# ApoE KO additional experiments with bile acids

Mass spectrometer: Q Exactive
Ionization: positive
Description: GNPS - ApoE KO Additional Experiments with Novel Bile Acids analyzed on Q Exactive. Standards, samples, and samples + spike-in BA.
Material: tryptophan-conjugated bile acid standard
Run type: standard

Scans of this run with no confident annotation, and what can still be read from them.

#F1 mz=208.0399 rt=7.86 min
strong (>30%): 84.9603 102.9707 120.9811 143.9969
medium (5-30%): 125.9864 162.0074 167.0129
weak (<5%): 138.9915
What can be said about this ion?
Reads as calcium adduct ion (CaC7H10N3O2+). Confidence 0.80.

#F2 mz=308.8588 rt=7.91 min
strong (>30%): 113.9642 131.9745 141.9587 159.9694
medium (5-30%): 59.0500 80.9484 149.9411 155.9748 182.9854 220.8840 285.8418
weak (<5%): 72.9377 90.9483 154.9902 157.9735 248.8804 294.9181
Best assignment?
Reads as inorganic or metal-containing ion. Confidence 0.80.

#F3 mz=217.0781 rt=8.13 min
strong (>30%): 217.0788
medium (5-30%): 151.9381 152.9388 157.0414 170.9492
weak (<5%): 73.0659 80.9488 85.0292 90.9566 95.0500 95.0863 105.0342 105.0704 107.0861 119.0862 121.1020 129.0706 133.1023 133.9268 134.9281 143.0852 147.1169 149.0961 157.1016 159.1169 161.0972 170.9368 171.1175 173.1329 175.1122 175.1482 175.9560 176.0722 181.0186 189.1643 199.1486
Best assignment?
Tentative composition C13H14OP+.

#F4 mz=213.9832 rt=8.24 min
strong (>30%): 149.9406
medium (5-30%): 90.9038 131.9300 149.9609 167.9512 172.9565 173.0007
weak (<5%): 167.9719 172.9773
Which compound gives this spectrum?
Reads as inorganic or metal-containing ion. Confidence 0.80.

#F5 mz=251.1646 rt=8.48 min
strong (>30%): 80.9486 251.1641 [C15H23O3+ (precursor)]
medium (5-30%): 59.0501 [C3H7O+ loss of C12H16O2] 67.0551 [C5H7+ loss of C10H16O3] 69.0707 [C5H9+ loss of C10H14O3] 79.0548 [C6H7+ loss of C9H16O3] 81.0706 [C6H9+ loss of C9H14O3] 82.9455 93.0703 [C7H9+ loss of C8H14O3] 95.0861 [C7H11+ loss of C8H12O3] 105.0702 [C8H9+ loss of C7H14O3] 107.0862 [C8H11+ loss of C7H12O3] 109.0655 [C7H9O+ loss of C8H14O2] 109.1014 [C8H13+ loss of C7H10O3] 119.0857 [C9H11+ loss of C6H12O3] 121.1015 [C9H13+ loss of C6H10O3] 123.0806 [C8H11O+ loss of C7H12O2] 123.1171 [C9H15+ loss of C6H8O3] 125.0962 [C8H13O+ loss of C7H10O2] 135.0804 [C9H11O+ loss of C6H12O2] 145.1018 [C11H13+ loss of C4H10O3] 147.1167 [C11H15+ loss of C4H8O3] 159.1171 [C12H15+ loss of C3H8O3] 163.0753 [C10H11O2+ loss of C5H12O] 175.1113 [C12H15O+ loss of C3H8O2] 176.9383 177.0909 [C11H13O2+ loss of C4H10O] 177.1277 [C12H17O+ loss of C3H6O2] 187.1489 [C14H19+ loss of CH2O2 + H2O] 191.0339 191.1437 [C13H19O+ loss of C2H4O2] 204.9328 215.1432 [C15H19O+ loss of 2 H2O] 232.9281 233.0818 233.1537 [C15H21O2+ loss of H2O]
Identity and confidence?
Likely formula C15H22O3 ([M+H]+, ion C15H23O3+). Confidence 0.93.

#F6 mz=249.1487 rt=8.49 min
strong (>30%): 80.9486 249.1481 [C15H21O3+ (precursor)]
medium (5-30%): 55.0551 [C4H7+ loss of C11H14O3] 69.0706 [C5H9+ loss of C10H12O3] 79.0548 [C6H7+ loss of C9H14O3] 81.0704 [C6H9+ loss of C9H12O3] 83.0498 [C5H7O+ loss of C10H14O2] 84.9604 95.0861 [C7H11+ loss of C8H10O3] 97.0651 [C6H9O+ loss of C9H12O2] 105.0704 [C8H9+ loss of C7H12O3] 109.0653 [C7H9O+ loss of C8H12O2] 109.1015 [C8H13+ loss of C7H8O3] 111.0446 [C6H7O2+ loss of C9H14O] 119.0857 [C9H11+ loss of C6H10O3] 121.1013 [C9H13+ loss of C6H8O3] 133.1011 [C10H13+ loss of C5H8O3] 135.0803 [C9H11O+ loss of C6H10O2] 145.1010 [C11H13+ loss of C4H8O3] 147.0809 [C10H11O+ loss of C5H10O2] 147.1162 [C11H15+ loss of C4H6O3] 151.0388 [C8H7O3+ loss of C7H14] 161.0957 [C11H13O+ loss of C4H8O2] 161.1322 [C12H17+ loss of C3H4O3] 175.1117 [C12H15O+ loss of C3H6O2] 175.1486 [C13H19+ loss of C2H2O3] 185.1329 [C14H17+ loss of CH2O2 + H2O] 189.1280 [C13H17O+ loss of C2H4O2] 189.1641 192.9111 203.1433 [C14H19O+ loss of CH2O2] 207.0646 210.9218 220.9063 231.1381 [C15H19O2+ loss of H2O] 233.0664
What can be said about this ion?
Likely formula C15H20O3 ([M+H]+, ion C15H21O3+). Confidence 0.73.

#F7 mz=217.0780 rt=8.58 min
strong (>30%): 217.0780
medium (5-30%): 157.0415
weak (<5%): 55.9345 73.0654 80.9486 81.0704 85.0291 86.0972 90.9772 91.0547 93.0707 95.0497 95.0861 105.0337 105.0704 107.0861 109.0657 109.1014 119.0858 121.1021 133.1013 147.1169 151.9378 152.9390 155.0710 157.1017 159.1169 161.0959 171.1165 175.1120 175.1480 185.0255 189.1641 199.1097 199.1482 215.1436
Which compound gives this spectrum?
Low-mass fragments fit 157.1017 C12H13+, 105.0704 C8H9+, 91.0547 C7H7+.

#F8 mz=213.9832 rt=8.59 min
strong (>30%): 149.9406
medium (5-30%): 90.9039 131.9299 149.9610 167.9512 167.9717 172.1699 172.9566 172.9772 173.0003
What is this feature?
Reads as inorganic or metal-containing ion. Confidence 0.80.

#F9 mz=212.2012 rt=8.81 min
strong (>30%): 70.0659 [C4H8N+ loss of C9H18O] 71.0693 86.0970 [C5H12N+ loss of C8H14O] 87.1003 97.1017 [C7H13+ loss of C6H13NO] 170.1904 [C11H24N+ loss of C2H2O] 184.1529 212.2010 [C13H26NO+ (precursor)]
medium (5-30%): 55.0551 [C4H7+ loss of C9H19NO] 57.0707 [C4H9+ loss of C9H17NO] 60.0452 [C2H6NO+ loss of C11H20] 69.0706 [C5H9+ loss of C8H17NO] 71.0863 [C5H11+ loss of C8H15NO] 72.0451 [C3H6NO+ loss of C10H20] 83.0498 [C5H7O+ loss of C8H19N] 83.0862 [C6H11+ loss of C7H15NO] 88.9532 95.0859 [C7H11+ loss of C6H15NO] 98.0606 [C5H8NO+ loss of C8H18] 99.0637 107.0859 [C8H11+ loss of C5H15NO] 109.1017 [C8H13+ loss of C5H13NO] 114.0917 [C6H12NO+ loss of C7H14] 115.0955 135.1171 [C10H15+ loss of C3H11NO] 139.1313 147.9455 149.1326 [C11H17+ loss of C2H9NO] 152.1436 [C10H18N+ loss of C3H8O] 156.1582 167.1431 [C11H19O+ loss of C2H7N] 170.1543 [C10H20NO+ loss of C3H6] 171.1134
weak (<5%): 111.1172 [C8H15+ loss of C5H11NO] 147.9898 195.1217
What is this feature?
Likely formula C13H25NO ([M+H]+, ion C13H26NO+). Confidence 0.79.
Chance of each structure for C13H25NO [M+H]+: N-undec-10-enylacetamide, C=CCCCCCCCCCNC(C)=O 0.32 | not listed 0.68
